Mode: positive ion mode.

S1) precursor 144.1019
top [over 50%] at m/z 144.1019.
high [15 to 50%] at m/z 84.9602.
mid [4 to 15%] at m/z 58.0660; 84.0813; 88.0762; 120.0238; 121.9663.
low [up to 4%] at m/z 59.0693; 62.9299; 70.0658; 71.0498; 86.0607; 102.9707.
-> Tentative composition C7H14NO2+. This spectrum alone may not be enough to confirm it. tR 1.1 min.

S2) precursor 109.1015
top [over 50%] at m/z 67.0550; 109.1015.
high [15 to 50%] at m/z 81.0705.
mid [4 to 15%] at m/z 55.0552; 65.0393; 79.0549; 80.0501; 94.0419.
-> Losses from the precursor: C2H4 to 81.0705, C3H6 to 67.0550. tR 1.2 min.

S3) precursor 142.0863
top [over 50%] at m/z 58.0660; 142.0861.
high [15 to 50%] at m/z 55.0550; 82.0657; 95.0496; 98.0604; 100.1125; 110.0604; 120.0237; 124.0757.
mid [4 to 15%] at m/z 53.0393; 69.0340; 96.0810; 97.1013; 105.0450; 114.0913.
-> Tentative composition C7H12NO2+. tR 1.6 min.
Peaks: 53.0393 C4H5+; 55.0550 C4H7+; 58.0660 C3H8N+; 69.0340 C4H5O+; 82.0657 C5H8N+; 95.0496 C6H7O+; 96.0810 C6H10N+; 98.0604 C5H8NO+; 110.0604 C6H8NO+; 114.0913 C6H12NO+; 124.0757 C7H10NO+; 142.0861 C7H12NO2+ precursor

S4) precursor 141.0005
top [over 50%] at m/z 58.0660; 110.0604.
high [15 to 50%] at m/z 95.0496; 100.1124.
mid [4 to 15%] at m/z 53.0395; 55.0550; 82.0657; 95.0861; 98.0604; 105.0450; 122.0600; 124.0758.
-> Tentative composition C6H5O2S+. This spectrum alone may not be enough to confirm it. Some main peaks are unassigned, so the spectrum may be mixed. tR 1.6 min.

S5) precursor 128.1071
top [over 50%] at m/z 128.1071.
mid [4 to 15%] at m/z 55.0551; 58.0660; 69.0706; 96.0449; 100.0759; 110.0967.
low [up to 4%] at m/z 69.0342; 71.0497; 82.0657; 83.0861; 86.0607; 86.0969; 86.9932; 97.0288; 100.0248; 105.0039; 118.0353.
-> Ion formula C7H14NO+; adduct and structure open. tR 1.6 min.
Peaks: 55.0551 C4H7+; 58.0660 C3H8N+; 69.0342 C4H5O+; 69.0706 C5H9+; 71.0497 C4H7O+; 82.0657 C5H8N+; 83.0861 C6H11+; 86.0607 C4H8NO+; 86.0969 C5H12N+; 100.0759 C5H10NO+; 110.0967 C7H12N+; 128.1071 C7H14NO+ precursor

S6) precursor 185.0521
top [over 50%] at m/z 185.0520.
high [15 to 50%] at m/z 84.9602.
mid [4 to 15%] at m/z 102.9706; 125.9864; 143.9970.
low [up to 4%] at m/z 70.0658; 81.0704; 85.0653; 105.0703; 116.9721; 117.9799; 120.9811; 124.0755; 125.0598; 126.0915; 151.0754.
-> Small ions: 125.0598 C7H9O2+, 124.0755 C7H10NO+, 105.0703 C8H9+. tR 2.5 min.

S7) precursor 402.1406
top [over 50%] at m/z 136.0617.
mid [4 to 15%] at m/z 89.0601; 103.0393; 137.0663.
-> C18H20N5O6+; most likely C18H19N5O6 as [M+H]+. No structure assigned. tR 2.8 min.
Structure candidates for C18H19N5O6 [M+H]+, most likely first: Nc1ncnc2c1ncn2C1OC(COC(=O)Cc2ccc(O)cc2)C(O)C1O, p=34%; COc1ccc(C(=O)OCC2OC(n3cnc4c(N)ncnc43)C(O)C2O)cc1, p=7%; Nc1ncnc2c1ncn2C1OC(COC(=O)Cc2cccc(O)c2)C(O)C1O, p=6%; Nc1ncnc2c1ncn2C1OC(COC(=O)Cc2ccccc2O)C(O)C1O, p=4%; OCC1OC(n2cnc3c(NC4COc5ccccc5O4)ncnc32)C(O)C1O, p=4%; other, p=45%
Peaks: 89.0601 C4H9O2+; 103.0393 C4H7O3+; 136.0617 C5H6N5+

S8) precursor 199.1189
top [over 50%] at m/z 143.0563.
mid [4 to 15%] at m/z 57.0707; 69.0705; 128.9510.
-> Tentative composition C8H15N4O2+. This spectrum alone may not be enough to confirm it. tR 3.1 min.
Peaks: 57.0707 C4H9+; 69.0705 C5H9+; 143.0563 C4H7N4O2+

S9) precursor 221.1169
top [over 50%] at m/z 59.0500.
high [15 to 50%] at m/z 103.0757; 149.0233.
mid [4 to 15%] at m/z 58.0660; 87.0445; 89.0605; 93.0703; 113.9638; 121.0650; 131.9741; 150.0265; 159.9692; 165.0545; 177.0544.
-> C13H17O3+; most likely C13H16O3 as [M+H]+. No structure assigned. tR 3.3 min.
Peaks: 59.0500 C3H7O+; 87.0445 C4H7O2+; 93.0703 C7H9+; 103.0757 C5H11O2+; 121.0650 C8H9O+; 149.0233 C8H5O3+; 165.0545 C9H9O3+; 177.0544 C10H9O3+

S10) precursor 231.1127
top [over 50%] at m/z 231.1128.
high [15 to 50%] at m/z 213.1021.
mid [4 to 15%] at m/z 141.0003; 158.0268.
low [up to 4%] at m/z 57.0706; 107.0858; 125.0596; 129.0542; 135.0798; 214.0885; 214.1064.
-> Tentative composition C13H15N2O2+. tR 4.0 min.
Peaks: 57.0706 C4H9+; 107.0858 C8H11+; 125.0596 C7H9O2+; 135.0798 C9H11O+; 213.1021 C13H13N2O+; 231.1128 C13H15N2O2+ precursor

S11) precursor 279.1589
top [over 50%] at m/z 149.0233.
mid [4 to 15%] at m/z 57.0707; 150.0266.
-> C16H23O4+; most likely C16H22O4 as [M+H]+. No structure assigned. tR 4.4 min.
Structure candidates for C16H22O4 [M+H]+, most likely first: Dibutyl phthalate, CCCCOC(=O)c1ccccc1C(=O)OCCCC, p=30%; Diisobutyl phthalate, CC(C)COC(=O)c1ccccc1C(=O)OCC(C)C, p=11%; other, p=59%
Peaks: 57.0707 C4H9+; 149.0233 C8H5O3+

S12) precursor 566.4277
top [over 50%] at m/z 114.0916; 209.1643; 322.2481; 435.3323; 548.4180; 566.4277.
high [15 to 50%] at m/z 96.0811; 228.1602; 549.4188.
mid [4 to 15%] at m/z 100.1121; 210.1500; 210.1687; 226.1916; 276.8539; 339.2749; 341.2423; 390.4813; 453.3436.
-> Tentatively O=C1CCCCCNC(=O)CCCCCNC(=O)CCCCCNC(=O)CCCCCNC(=O)CCCCCN1 (C30H55N5O5, [M+H]+). tR 4.5 min.
Structure candidates for C30H55N5O5 [M+H]+, most likely first: O=C1CCCCCNC(=O)CCCCCNC(=O)CCCCCNC(=O)CCCCCNC(=O)CCCCCN1, p=56%; other, p=44%
Peaks: 96.0811 C6H10N+; 100.1121 C6H14N+; 114.0916 C6H12NO+; 209.1643 C12H21N2O+; 226.1916 C12H24N3O+; 228.1602 C12H22NO3+; 322.2481 C18H32N3O2+; 339.2749 C18H35N4O2+; 435.3323 C24H43N4O3+; 453.3436 C24H45N4O4+; 548.4180 C30H54N5O4+; 566.4277 C30H56N5O5+ precursor

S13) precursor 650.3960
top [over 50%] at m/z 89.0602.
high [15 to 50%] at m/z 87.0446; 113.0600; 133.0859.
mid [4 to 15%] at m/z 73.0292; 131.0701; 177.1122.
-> C28H60NO15+; most likely C28H56O15 as [M+NH4]+. No structure assigned. tR 5.1 min.
Structure candidates, most likely first: COC(=O)CCOCCOCCOCCOCCOCCOCCOCCOCCOCCOCCOCCOCCO as [M+NH4]+, p=24%; CC(=O)OCCOCCOCCOCCOCCOCCOCCOCCOCCOCCOCCOCCOCCO as [M+NH4]+, p=9%; NOCCOCCOCCOCCOCCOCCOCCOCCOCCOCCOCCOCCOCCOCCO as [M+H]+, p=7%; O=CCOCCOCCOCCOCCOCCOCCOCCOCCOCCOCCOCCOCCOCCO as [M+NH4]+ (in silico), p=3%; other, p=57%
Peaks: 73.0292 C3H5O2+; 87.0446 C4H7O2+; 89.0602 C4H9O2+; 113.0600 C6H9O2+; 131.0701 C6H11O3+; 133.0859 C6H13O3+; 177.1122 C8H17O4+

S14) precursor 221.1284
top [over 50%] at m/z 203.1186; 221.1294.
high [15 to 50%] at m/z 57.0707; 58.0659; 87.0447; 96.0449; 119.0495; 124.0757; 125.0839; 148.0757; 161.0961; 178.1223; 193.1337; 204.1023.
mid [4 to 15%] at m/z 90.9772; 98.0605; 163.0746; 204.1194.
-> C12H17N2O2+; most likely C12H16N2O2 as [M+H]+. No structure assigned. tR 5.5 min.
Peaks: 57.0707 C4H9+; 58.0659 C3H8N+; 87.0447 C4H7O2+; 96.0449 C5H6NO+; 98.0605 C5H8NO+; 119.0495 C8H7O+; 124.0757 C7H10NO+; 148.0757 C9H10NO+; 161.0961 C11H13O+; 163.0746 C10H11O2+; 178.1223 C11H16NO+; 193.1337 C11H17N2O+; 203.1186 C12H15N2O+; 204.1023 C12H14NO2+; 221.1294 C12H17N2O2+ precursor

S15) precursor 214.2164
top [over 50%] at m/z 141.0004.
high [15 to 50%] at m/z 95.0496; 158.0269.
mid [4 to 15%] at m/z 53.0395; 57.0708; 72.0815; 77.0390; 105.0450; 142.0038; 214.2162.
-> Tentative composition C13H28NO+. This spectrum alone may not be enough to confirm it. Some main peaks are unassigned, so the spectrum may be mixed. tR 5.8 min.

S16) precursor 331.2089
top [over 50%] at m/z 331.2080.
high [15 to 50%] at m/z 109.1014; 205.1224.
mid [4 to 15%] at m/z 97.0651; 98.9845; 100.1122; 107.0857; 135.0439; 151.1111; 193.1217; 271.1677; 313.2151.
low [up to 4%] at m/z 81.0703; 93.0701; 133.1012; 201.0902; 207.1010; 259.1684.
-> Small ions: 133.1012 C10H13+, 109.1014 C8H13+, 107.0857 C8H11+, 100.1122 C6H14N+, 97.0651 C6H9O+, 93.0701 C7H9+, 81.0703 C6H9+. tR 5.9 min.

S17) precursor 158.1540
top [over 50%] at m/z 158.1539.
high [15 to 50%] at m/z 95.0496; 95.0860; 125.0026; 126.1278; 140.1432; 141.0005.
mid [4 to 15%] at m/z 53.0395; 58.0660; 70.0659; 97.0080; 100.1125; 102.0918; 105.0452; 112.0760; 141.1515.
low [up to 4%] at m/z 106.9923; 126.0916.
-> Tentative composition C9H20NO+. tR 6.1 min.
Peaks: 53.0395 C4H5+; 58.0660 C3H8N+; 70.0659 C4H8N+; 95.0860 C7H11+; 100.1125 C6H14N+; 102.0918 C5H12NO+; 126.1278 C8H16N+; 140.1432 C9H18N+; 158.1539 C9H20NO+ precursor

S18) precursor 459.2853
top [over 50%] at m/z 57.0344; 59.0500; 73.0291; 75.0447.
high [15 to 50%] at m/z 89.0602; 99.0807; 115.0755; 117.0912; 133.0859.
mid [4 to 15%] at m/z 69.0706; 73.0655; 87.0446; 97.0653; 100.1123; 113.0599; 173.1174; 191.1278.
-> Small ions: 173.1174 C9H17O3+, 133.0859 C6H13O3+, 117.0912 C6H13O2+, 115.0755 C6H11O2+, 113.0599 C6H9O2+, 100.1123 C6H14N+, 99.0807 C6H11O+. tR 6.3 min.

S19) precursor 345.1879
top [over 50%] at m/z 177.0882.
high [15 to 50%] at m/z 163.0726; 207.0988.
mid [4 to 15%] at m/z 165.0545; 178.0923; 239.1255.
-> Not annotated. tR 6.4 min.

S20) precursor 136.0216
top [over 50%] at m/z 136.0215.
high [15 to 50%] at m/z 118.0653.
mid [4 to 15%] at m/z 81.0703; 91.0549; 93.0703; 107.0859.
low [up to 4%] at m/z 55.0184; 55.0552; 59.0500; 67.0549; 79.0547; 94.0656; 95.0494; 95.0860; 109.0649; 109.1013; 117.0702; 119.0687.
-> Tentative composition C7H6NS+. This spectrum alone may not be enough to confirm it. tR 6.6 min.

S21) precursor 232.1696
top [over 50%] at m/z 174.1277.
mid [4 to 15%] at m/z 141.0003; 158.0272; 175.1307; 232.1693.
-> C15H22NO+; most likely C15H21NO as [M+H]+. No structure assigned. tR 6.7 min.
Peaks: 174.1277 C12H16N+; 232.1693 C15H22NO+ precursor

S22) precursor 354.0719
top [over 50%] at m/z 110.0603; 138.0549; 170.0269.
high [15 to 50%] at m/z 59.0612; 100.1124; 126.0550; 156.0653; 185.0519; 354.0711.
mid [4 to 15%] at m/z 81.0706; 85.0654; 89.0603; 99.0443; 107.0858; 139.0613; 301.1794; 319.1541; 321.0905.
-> Tentatively 4'-O-Demethyl pantoprazole sulfide, COc1c(CSc2nc3ccc(OC(F)F)cc3[nH]2)[nH]ccc1=O (C15H13F2N3O3S, [M+H]+). tR 6.7 min.
Structure candidates for C15H13F2N3O3S [M+H]+, most likely first: 4'-O-Demethyl pantoprazole sulfide, COc1c(CSc2nc3ccc(OC(F)F)cc3[nH]2)[nH]ccc1=O, p=67%; other, p=33%
Peaks: 59.0612 C2H7N2+; 81.0706 C6H9+; 85.0654 C5H9O+; 99.0443 C5H7O2+; 126.0550 C6H8NO2+; 138.0549 C7H8NO2+; 170.0269 C7H8NO2S+; 354.0711 C15H14F2N3O3S+ precursor

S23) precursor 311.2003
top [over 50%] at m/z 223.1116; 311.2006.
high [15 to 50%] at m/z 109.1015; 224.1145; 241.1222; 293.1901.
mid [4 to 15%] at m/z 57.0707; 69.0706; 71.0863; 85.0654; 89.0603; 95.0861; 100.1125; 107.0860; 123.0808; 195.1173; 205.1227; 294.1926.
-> Likely Cannabinol, CCCCCc1cc(O)c2c(c1)OC(C)(C)c1ccc(C)cc1-2 (C21H26O2, [M+H]+). tR 7.4 min.
Structure candidates for C21H26O2 [M+H]+, most likely first: Cannabinol, CCCCCc1cc(O)c2c(c1)OC(C)(C)c1ccc(C)cc1-2, p=77%; 6,6,10-trimethyl-3-pentylbenzo[c]chromen-1-ol, CCCCCc1cc(O)c2c(c1)OC(C)(C)c1cccc(C)c1-2, p=3%; other, p=20%
Peaks: 57.0707 C4H9+ (*CCCC); 69.0706 C5H9+; 71.0863 C5H11+ (*CCCCC); 85.0654 C5H9O+; 95.0861 C7H11+; 107.0860 C8H11+; 109.1015 C8H13+; 123.0808 C8H11O+; 195.1173 C15H15+; 205.1227 C13H17O2+; 223.1116 C16H15O+; 241.1222 C16H17O2+ (*c1cc(O)c2c(c1)OC(C)(C)c1ccc(C)cc1-2); 293.1901 C21H25O+; 311.2006 C21H27O2+ precursor

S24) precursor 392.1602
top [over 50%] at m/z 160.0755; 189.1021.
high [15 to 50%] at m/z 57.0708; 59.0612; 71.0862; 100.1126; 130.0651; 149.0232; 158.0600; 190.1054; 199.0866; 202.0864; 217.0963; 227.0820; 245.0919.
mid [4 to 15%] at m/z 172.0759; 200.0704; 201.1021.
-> C22H22N3O4+; most likely C22H21N3O4 as [M+H]+. No structure assigned. tR 7.5 min.
Structure candidates for C22H21N3O4 [M+H]+, most likely first: N#CCCOc1ccc(C2OC(c3c[nH]c4ccccc34)C(=O)NC2CO)cc1, p=34%; other, p=66%
Peaks: 57.0708 C4H9+; 59.0612 C2H7N2+; 71.0862 C5H11+; 100.1126 C6H14N+; 130.0651 C9H8N+; 149.0232 C8H5O3+; 158.0600 C10H8NO+; 160.0755 C10H10NO+; 172.0759 C11H10NO+; 189.1021 C11H13N2O+; 199.0866 C12H11N2O+; 200.0704 C12H10NO2+; 201.1021 C12H13N2O+; 202.0864 C12H12NO2+; 217.0963 C12H13N2O2+; 227.0820 C13H11N2O2+; 245.0919 C13H13N2O3+

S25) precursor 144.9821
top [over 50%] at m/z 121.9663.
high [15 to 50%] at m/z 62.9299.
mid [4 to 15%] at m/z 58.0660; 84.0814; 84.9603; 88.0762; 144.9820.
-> Likely iron adduct ion: FeC3H7NO2+. A better scan would help confirm this. tR 7.5 min.

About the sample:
Species named by the depositors: Water
Method: in-house method, reversed-phase LC-HRMS
Material: river water passive sampler extract
Keywords: Network
